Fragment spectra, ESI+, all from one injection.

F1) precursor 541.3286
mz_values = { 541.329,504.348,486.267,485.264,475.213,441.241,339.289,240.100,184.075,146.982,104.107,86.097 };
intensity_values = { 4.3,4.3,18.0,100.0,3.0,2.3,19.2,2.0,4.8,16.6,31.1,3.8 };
Mass differences fit C4H8 to 485.264. By mass alone: 104.107 C5H14NO+. Commonly read as 104.107 (choline), though other structures fit. RT = 431 s

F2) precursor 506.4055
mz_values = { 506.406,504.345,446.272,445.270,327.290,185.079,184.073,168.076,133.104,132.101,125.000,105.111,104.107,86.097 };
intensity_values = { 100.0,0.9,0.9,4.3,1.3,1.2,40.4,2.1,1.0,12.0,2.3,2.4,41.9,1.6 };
By mass alone: 132.101 C6H14NO2+, 104.107 C5H14NO+. Commonly read as 104.107 (choline), though other structures fit. RT = 432 s

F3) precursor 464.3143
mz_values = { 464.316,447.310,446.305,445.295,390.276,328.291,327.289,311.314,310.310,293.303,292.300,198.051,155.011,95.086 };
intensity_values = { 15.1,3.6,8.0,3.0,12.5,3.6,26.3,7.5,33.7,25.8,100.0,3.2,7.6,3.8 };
Fragments: 310.310 C20H40NO+, 292.300 C20H38N+. A weak lead: LPE O-18:2, C23H46NO6P, [M+H]+. RT = 436 s

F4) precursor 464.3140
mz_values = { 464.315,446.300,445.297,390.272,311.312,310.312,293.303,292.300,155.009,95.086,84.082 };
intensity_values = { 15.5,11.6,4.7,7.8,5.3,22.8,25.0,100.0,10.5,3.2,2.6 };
A weak lead: LPE O-18:2, C23H46NO6P, [M+H]+. This scan alone may not settle the call. RT = 439 s

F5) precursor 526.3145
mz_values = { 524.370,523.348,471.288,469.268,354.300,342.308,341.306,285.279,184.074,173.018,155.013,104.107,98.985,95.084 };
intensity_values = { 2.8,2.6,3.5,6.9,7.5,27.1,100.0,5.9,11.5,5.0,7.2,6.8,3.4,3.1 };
Assigned ions: 354.300 C21H40NO3+, 341.306 C21H41O3+, 184.074 C5H15NO4P+. A weak lead: LPS 18:0, C24H48NO9P, [M+H]+. RT = 441 s

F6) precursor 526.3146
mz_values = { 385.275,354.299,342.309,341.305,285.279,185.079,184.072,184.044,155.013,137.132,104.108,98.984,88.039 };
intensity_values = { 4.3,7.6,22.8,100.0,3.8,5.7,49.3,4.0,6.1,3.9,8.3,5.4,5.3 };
Fragments: 354.299 C21H40NO3+, 341.305 C21H41O3+, 184.072 C5H15NO4P+, 98.984 H4O4P+. A weak lead: LPS 18:0, C24H48NO9P, [M+H]+. RT = 443 s

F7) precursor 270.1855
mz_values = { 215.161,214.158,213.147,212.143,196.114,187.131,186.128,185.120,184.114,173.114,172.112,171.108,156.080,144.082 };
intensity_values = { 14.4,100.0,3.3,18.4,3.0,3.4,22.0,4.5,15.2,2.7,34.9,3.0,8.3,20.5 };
Assigned ions: 214.158 C15H20N+, 212.143 C15H18N+, 186.128 C13H16N+, 172.112 C12H14N+. Ion C18H24NO+, likely [M+H]+ of C18H23NO; structure open. RT = 456 s

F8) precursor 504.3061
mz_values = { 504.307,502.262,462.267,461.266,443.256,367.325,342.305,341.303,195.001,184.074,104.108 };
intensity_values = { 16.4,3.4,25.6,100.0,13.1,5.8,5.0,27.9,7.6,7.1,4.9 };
The ion is C23H48NNaO7P+. This scan alone may not settle the call. RT = 456 s

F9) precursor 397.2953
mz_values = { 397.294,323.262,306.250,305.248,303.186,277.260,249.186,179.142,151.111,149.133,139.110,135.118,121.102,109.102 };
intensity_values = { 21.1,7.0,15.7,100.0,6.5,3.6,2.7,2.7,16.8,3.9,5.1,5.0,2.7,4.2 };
Ion formula probably C23H41O5+. Another ion of the same compound would help confirm this. RT = 493 s

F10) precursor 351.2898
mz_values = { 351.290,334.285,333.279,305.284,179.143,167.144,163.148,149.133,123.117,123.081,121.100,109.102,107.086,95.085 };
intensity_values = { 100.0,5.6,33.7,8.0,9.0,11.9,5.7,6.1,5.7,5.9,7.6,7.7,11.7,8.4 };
Fragment formulas: 333.279 C22H37O2+, 167.144 C11H19O+. Tentatively 3,4-Dimethyl-5-pentyl-2-furanundecanoic acid, CCCCCc1oc(CCCCCCCCCCC(=O)O)c(C)c1C or a related isomer (C22H38O3, [M+H]+). RT = 552 s.
Possible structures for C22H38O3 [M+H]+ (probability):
3,4-Dimethyl-5-pentyl-2-furanundecanoic acid, CCCCCc1oc(CCCCCCCCCCC(=O)O)c(C)c1C (41%)
11-(5-hexyl-4-methylfuran-2-yl)undecanoic acid, CCCCCCc1oc(CCCCCCCCCCC(=O)O)cc1C (4%)
none of these (55%)

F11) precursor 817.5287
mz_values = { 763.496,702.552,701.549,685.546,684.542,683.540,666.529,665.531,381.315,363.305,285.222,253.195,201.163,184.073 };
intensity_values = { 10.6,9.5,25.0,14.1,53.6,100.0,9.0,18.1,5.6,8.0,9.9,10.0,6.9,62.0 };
Mass differences fit 3 H2O to 763.496. RT = 552 s

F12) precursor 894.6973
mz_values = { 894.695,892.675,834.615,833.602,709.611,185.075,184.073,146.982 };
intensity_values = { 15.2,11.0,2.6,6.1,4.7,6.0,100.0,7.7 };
Ion formula probably C52H97NO8P+. Likely class: Glycerophospholipids. RT = 563 s

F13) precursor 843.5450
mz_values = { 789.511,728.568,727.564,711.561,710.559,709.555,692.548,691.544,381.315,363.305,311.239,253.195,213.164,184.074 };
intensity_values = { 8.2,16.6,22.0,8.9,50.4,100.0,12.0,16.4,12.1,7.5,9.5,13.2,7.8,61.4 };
Unassigned. RT = 570 s

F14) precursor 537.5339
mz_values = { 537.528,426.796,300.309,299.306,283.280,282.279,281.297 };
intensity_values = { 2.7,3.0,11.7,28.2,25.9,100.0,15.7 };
Assigned ions: 299.306 C18H39N2O+, 282.279 C18H36NO+. Tentatively N-[2-(hexadecanoylamino)ethyl]hexadecanamide, CCCCCCCCCCCCCCCC(=O)NCCNC(=O)CCCCCCCCCCCCCCC or a related isomer (C34H68N2O2, [M+H]+). Likely class: Fatty Acyls. RT = 714 s.
Possible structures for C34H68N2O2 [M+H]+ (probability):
N-[2-(hexadecanoylamino)ethyl]hexadecanamide, CCCCCCCCCCCCCCCC(=O)NCCNC(=O)CCCCCCCCCCCCCCC (68%)
none of these (32%)

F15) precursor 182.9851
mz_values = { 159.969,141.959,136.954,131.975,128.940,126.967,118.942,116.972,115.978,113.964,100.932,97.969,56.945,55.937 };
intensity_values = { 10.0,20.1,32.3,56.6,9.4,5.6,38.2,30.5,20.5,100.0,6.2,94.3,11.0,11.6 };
Reads as inorganic or metal-containing ion. RT = 800 s

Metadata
Source given for the study: food metagenome
Mass spectrometer: maXis
Material: Mackerel_raw
Method: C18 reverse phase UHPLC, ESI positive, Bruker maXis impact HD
Dataset: GFOP - Food - Beverage - Data set 1
MassIVE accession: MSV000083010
